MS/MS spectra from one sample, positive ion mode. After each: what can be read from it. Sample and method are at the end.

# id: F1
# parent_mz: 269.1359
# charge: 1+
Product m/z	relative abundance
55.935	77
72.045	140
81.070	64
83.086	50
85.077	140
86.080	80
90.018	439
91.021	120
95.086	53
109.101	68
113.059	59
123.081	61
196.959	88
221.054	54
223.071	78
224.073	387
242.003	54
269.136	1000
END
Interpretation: Tentative composition C12H22NaO5+. This spectrum alone may not be enough to confirm it. Some main peaks are unassigned, so the spectrum may be mixed. It comes off at 5.2 min.

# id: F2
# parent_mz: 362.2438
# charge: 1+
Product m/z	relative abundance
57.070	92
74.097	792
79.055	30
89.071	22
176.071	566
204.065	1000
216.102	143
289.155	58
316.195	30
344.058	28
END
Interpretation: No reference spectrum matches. No confident formula. Low-mass fragments fit 74.097 C4H12N+, 57.070 C4H9+. It comes off at 5.2 min.

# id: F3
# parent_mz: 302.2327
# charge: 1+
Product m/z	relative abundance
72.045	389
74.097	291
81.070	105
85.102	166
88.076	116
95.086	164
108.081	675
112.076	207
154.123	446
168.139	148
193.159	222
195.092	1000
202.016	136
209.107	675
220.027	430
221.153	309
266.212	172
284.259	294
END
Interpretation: Tentative composition C16H32NO4+. It comes off at 5.4 min.
Peaks:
- 266.212 C16H28NO2+ loss of 2 H2O
- 221.153 C14H21O2+ loss of C2H11NO2
- 193.159 C13H21O+ loss of C3H11NO3
- 168.139 C10H18NO+ loss of C6H14O3
- 154.123 C9H16NO+ loss of C7H16O3
- 112.076 C6H10NO+ loss of C10H22O3
- 108.081 C7H10N+ loss of C9H22O4
- 95.086 C7H11+
- 88.076 C4H10NO+
- 85.102 C6H13+
- 81.070 C6H9+
- 74.097 C4H12N+
- 72.045 C3H6NO+

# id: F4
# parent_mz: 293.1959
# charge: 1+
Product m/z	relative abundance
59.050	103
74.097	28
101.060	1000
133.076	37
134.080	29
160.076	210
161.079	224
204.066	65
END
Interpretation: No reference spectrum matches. Tentative formulas, best first: C14H29O6+ (39% of fragment height). Low-mass fragments fit 101.060 C5H9O2+. It comes off at 5.4 min.

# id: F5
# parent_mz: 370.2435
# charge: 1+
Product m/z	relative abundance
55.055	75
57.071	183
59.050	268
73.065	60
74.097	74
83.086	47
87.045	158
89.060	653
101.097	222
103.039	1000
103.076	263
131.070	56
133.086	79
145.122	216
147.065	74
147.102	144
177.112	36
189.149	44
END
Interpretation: [M+NH4]+ of C16H32O8; best candidate, uncertain: CCCCOCCOCCOCCOCCOCCOCC(=O)O. It comes off at 5.5 min.
Peaks:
- 189.149 C10H21O3+ loss of C6H15NO5
- 147.102 C7H15O3+
- 147.065 C6H11O4+
- 145.122 C8H17O2+
- 133.086 C6H13O3+
- 131.070 C6H11O3+
- 103.076 C5H11O2+
- 103.039 C4H7O3+
- 101.097 C6H13O+
- 89.060 C4H9O2+
- 87.045 C4H7O2+
- 83.086 C6H11+
- 73.065 C4H9O+
- 59.050 C3H7O+
- 57.071 C4H9+
- 55.055 C4H7+
Candidates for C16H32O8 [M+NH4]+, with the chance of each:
- CCCCOCCOCCOCCOCCOCCOCC(=O)O 0.64
- CC(C)(C)OC(=O)COCCOCCOCCOCCOCCO 0.03
- something else 0.33

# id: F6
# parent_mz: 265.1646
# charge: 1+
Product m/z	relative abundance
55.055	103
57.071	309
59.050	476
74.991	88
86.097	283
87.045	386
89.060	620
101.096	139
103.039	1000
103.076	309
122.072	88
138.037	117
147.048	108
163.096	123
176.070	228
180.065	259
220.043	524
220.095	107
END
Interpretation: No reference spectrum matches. No confident formula. Low-mass fragments fit 122.072 C6H8N3+, 103.076 C5H11O2+, 103.039 C4H7O3+, 101.096 C6H13O+, 89.060 C4H9O2+, 87.045 C4H7O2+, 86.097 C5H12N+. It comes off at 5.2 min.

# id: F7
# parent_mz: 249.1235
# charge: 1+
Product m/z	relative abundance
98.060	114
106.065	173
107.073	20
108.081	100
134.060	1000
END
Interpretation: Likely formula C13H16N2O3 ([M+H]+, ion C13H17N2O3+). It comes off at 5.2 min.
Peaks:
- 134.060 C8H8NO+ loss of C5H9NO2
- 108.081 C7H10N+ loss of C6H7NO3
- 106.065 C7H8N+ loss of C6H9NO3
- 98.060 C5H8NO+ loss of C8H9NO2

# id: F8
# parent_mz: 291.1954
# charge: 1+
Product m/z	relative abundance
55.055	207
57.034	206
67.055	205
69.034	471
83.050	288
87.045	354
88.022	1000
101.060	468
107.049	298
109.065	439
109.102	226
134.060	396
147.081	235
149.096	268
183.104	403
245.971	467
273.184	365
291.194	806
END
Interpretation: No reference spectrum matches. No confident formula. Precursor loses H2O to 273.184. Low-mass fragments fit 149.096 C10H13O+, 147.081 C10H11O+, 109.102 C8H13+, 109.065 C7H9O+, 107.049 C7H7O+, 101.060 C5H9O2+, 87.045 C4H7O2+, 83.050 C5H7O+, 69.034 C4H5O+, 67.055 C5H7+. It comes off at 5.0 min.

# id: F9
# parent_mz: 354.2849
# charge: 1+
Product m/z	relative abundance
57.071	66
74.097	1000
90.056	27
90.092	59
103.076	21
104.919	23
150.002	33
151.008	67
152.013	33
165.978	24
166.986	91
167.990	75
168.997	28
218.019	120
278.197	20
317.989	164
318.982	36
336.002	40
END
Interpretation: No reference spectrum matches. No confident formula. Low-mass fragments fit 90.092 C4H12NO+, 74.097 C4H12N+. It comes off at 5.0 min.

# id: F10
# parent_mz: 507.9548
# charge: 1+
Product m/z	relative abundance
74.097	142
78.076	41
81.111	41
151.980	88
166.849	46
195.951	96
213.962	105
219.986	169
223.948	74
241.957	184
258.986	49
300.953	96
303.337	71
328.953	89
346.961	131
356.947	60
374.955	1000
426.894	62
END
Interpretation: Reads as inorganic or metal-containing ion. It comes off at 5.0 min.

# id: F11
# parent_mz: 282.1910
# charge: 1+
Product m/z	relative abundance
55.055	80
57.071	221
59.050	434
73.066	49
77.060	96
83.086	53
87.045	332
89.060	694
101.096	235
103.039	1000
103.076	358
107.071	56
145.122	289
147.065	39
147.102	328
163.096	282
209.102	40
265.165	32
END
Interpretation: [M+NH4]+ of C12H24O6; best candidate, uncertain: 2-[2-[2-(2-butoxyethoxy)ethoxy]ethoxy]acetic acid, CCCCOCCOCCOCCOCC(=O)O. Likely class: Carboxylic acids and derivatives. It comes off at 5.1 min.
Peaks:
- 163.096 C7H15O4+ loss of C5H13NO2
- 147.102 C7H15O3+ loss of C5H13NO3
- 145.122 C8H17O2+ loss of C4H11NO4
- 107.071 C4H11O3+ loss of C8H17NO3
- 103.076 C5H11O2+ loss of C7H17NO4
- 103.039 C4H7O3+ loss of C8H21NO3
- 101.096 C6H13O+ loss of C6H15NO5
- 89.060 C4H9O2+ loss of C8H19NO4
- 87.045 C4H7O2+ loss of C8H21NO4
- 83.086 C6H11+ loss of C6H17NO6
- 77.060 C3H9O2+
- 73.066 C4H9O+
- 59.050 C3H7O+
- 57.071 C4H9+
- 55.055 C4H7+
Candidates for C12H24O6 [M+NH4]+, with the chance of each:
- 2-[2-[2-(2-butoxyethoxy)ethoxy]ethoxy]acetic acid, CCCCOCCOCCOCCOCC(=O)O 0.50
- something else 0.50

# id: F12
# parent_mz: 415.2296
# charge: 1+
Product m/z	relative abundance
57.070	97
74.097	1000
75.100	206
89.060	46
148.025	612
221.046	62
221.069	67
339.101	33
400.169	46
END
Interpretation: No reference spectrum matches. No confident formula. Low-mass fragments fit 74.097 C4H12N+, 57.070 C4H9+. It comes off at 5.3 min.

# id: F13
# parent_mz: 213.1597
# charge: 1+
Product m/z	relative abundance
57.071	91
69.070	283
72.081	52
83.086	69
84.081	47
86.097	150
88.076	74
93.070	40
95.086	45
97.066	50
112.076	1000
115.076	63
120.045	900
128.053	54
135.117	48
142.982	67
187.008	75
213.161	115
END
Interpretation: Likely formula C11H20N2O2 ([M+H]+, ion C11H21N2O2+). It comes off at 5.1 min.
Peaks:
- 213.161 C11H21N2O2+ precursor
- 135.117 C10H15+ loss of CH6N2O2
- 115.076 C6H11O2+ loss of C5H10N2
- 112.076 C6H10NO+ loss of C5H11NO
- 97.066 C6H9O+ loss of C5H12N2O
- 95.086 C7H11+ loss of C4H10N2O2
- 93.070 C7H9+ loss of C4H12N2O2
- 88.076 C4H10NO+ loss of C7H11NO
- 86.097 C5H12N+ loss of C6H9NO2
- 84.081 C5H10N+ loss of C6H11NO2
- 83.086 C6H11+ loss of C5H10N2O2
- 72.081 C4H10N+ loss of C7H11NO2
- 69.070 C5H9+ loss of C6H12N2O2
- 57.071 C4H9+ loss of C7H12N2O2

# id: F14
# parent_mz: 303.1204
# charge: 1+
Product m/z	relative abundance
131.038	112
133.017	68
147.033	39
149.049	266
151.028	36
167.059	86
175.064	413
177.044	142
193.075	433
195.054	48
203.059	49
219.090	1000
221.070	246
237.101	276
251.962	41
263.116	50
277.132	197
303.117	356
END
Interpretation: Ion formula C12H24KO6+; adduct and structure open. Another ion of the same compound would help confirm this. Some main peaks are unassigned, so the spectrum may be mixed. It comes off at 5.1 min.

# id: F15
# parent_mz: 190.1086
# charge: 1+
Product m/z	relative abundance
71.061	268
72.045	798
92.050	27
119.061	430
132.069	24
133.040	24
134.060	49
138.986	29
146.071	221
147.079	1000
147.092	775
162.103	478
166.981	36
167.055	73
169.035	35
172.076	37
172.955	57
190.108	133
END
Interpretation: Likely formula C9H11N5 ([M+H]+, ion C9H12N5+). It comes off at 5.3 min.

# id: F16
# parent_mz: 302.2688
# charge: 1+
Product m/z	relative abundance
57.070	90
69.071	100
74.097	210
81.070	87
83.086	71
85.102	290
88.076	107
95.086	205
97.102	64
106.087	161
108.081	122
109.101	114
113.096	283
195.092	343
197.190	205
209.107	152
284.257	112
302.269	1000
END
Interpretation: Ion formula C17H36NO3+; adduct and structure open. It comes off at 5.3 min.
Peaks:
- 302.269 C17H36NO3+ precursor
- 197.190 C13H25O+ loss of C4H11NO2
- 113.096 C7H13O+ loss of C10H23NO2
- 109.101 C8H13+ loss of C9H23NO3
- 97.102 C7H13+
- 95.086 C7H11+
- 85.102 C6H13+
- 83.086 C6H11+
- 81.070 C6H9+
- 69.071 C5H9+
- 57.070 C4H9+

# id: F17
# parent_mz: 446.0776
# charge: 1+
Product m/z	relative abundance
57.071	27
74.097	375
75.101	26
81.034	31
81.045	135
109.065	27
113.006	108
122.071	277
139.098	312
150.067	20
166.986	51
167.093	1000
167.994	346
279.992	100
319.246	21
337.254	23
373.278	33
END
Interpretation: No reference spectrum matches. No confident formula. Low-mass fragments fit 167.093 C7H11N4O+, 139.098 C6H11N4+, 122.071 C6H8N3+, 81.045 C4H5N2+, 74.097 C4H12N+. It comes off at 5.2 min.

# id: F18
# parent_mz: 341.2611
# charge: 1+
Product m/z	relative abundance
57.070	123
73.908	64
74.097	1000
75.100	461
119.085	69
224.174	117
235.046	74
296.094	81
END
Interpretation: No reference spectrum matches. No confident formula. Low-mass fragments fit 74.097 C4H12N+, 57.070 C4H9+. It comes off at 5.1 min.

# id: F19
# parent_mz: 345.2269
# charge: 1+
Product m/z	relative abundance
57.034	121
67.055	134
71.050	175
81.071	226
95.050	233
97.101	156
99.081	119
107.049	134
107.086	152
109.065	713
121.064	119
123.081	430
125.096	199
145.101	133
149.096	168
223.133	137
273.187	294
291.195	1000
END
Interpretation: Likely formula C18H32O6 ([M+H]+, ion C18H33O6+). It comes off at 5.0 min.
Peaks:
- 291.195 C18H27O3+ loss of 3 H2O
- 149.096 C10H13O+ loss of C8H20O5
- 145.101 C11H13+
- 125.096 C8H13O+
- 123.081 C8H11O+
- 121.064 C8H9O+
- 109.065 C7H9O+
- 107.086 C8H11+
- 107.049 C7H7O+
- 99.081 C6H11O+
- 97.101 C7H13+
- 95.050 C6H7O+
- 81.071 C6H9+
- 71.050 C4H7O+
- 67.055 C5H7+
- 57.034 C3H5O+
Candidates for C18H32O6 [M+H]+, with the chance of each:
- delta14-10-PhytoF, CCC(O)C=CC1OC(C(O)CCCCCCCC(=O)O)CC1O 0.07
- FA 18:2+4O, CCC(O)C1CC(O)C(C=CC(O)CCCCCCCC(=O)O)O1 0.06
- delta10-13-PhytoF, CCC1OC(C(O)C=CC(O)CCCCCCCC(=O)O)CC1O 0.04
- delta14-9-PhytoF, CCC(O)C=CC(O)C1CC(O)C(CCCCCCCC(=O)O)O1 0.04
- something else 0.79

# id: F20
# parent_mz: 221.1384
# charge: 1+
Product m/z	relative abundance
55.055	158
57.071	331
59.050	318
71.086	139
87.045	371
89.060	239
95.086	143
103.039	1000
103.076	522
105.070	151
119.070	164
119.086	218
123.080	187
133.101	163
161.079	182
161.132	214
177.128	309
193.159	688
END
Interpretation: Likely formula C10H20O5 ([M+H]+, ion C10H21O5+). It comes off at 5.0 min.
Peaks:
- 123.080 C8H11O+ loss of C2H10O4
- 119.086 C9H11+ loss of CH10O5
- 119.070 C5H11O3+ loss of C5H10O2
- 105.070 C8H9+ loss of C2H12O5
- 103.076 C5H11O2+ loss of C5H10O3
- 103.039 C4H7O3+ loss of C6H14O2
- 95.086 C7H11+ loss of C3H10O5
- 89.060 C4H9O2+ loss of C6H12O3
- 87.045 C4H7O2+ loss of C6H14O3
- 71.086 C5H11+ loss of C5H10O5
- 59.050 C3H7O+ loss of C7H14O4
- 57.071 C4H9+ loss of C6H12O5
- 55.055 C4H7+ loss of C6H14O5

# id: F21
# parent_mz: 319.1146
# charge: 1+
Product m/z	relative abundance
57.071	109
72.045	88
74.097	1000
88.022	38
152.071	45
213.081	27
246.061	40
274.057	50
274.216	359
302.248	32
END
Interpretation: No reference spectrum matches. No confident formula. Low-mass fragments fit 74.097 C4H12N+, 72.045 C3H6NO+. It comes off at 5.4 min.

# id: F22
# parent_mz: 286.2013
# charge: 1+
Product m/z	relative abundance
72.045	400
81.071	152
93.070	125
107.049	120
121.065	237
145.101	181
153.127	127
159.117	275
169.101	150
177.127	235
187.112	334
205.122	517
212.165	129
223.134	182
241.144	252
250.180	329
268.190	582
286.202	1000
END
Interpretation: Ion formula C15H28NO4+; adduct and structure open. It comes off at 5.2 min.
Peaks:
- 286.202 C15H28NO4+ precursor
- 241.144 C13H21O4+ loss of C2H7N
- 223.134 C13H19O3+ loss of C2H9NO
- 212.165 C12H22NO2+ loss of C3H6O2
- 205.122 C13H17O2+ loss of C2H11NO2
- 187.112 C13H15O+ loss of C2H13NO3
- 177.127 C12H17O+ loss of C3H11NO3
- 169.101 C13H13+ loss of C2H15NO4
- 159.117 C12H15+ loss of C3H13NO4
- 153.127 C10H17O+ loss of C5H11NO3
- 145.101 C11H13+ loss of C4H15NO4
- 121.065 C8H9O+ loss of C7H19NO3
- 107.049 C7H7O+ loss of C8H21NO3
- 93.070 C7H9+ loss of C8H19NO4
- 81.071 C6H9+
- 72.045 C3H6NO+

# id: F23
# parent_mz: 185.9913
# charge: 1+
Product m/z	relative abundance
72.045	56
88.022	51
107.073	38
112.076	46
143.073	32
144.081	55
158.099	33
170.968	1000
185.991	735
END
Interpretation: Likely formula C7H8BrN ([M+H]+, ion C7H9BrN+). It comes off at 5.2 min.
Peaks:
- 185.991 C7H9BrN+ precursor
- 170.968 C6H6BrN+•
Candidates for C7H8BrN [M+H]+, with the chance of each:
- 4-bromo-N-methylaniline, CNc1ccc(Br)cc1 0.10
- something else 0.90

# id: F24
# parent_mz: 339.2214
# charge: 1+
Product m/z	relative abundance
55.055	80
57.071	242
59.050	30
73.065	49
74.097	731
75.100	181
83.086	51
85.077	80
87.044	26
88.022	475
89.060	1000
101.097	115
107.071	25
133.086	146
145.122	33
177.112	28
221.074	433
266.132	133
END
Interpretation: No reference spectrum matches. No confident formula. Low-mass fragments fit 133.086 C6H13O3+, 101.097 C6H13O+, 89.060 C4H9O2+, 85.077 C4H9N2+, 83.086 C6H11+, 74.097 C4H12N+. It comes off at 5.3 min.

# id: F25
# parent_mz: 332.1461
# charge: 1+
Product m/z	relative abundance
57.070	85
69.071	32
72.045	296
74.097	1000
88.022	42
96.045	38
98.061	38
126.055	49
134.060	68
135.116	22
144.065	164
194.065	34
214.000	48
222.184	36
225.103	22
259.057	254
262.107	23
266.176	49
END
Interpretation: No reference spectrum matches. Tentative formulas, best first: C14H26N3O2S2+ (67% of fragment height). Low-mass fragments fit 74.097 C4H12N+, 72.045 C3H6NO+, 57.070 C4H9+. It comes off at 5.2 min.

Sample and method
Mass spectrometer: Q Exactive HF
Study design: Exo-metabolomics of culture supernatant from iron oxidizing bacteria, compared with medium blanks. Supernatants were solid phase extracted and analysed by untargeted LC-MS/MS.
Preparation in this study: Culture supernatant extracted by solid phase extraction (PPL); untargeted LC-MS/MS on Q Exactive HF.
Sample: material: culture supernatant; extract: solid phase extraction (PPL)
Title: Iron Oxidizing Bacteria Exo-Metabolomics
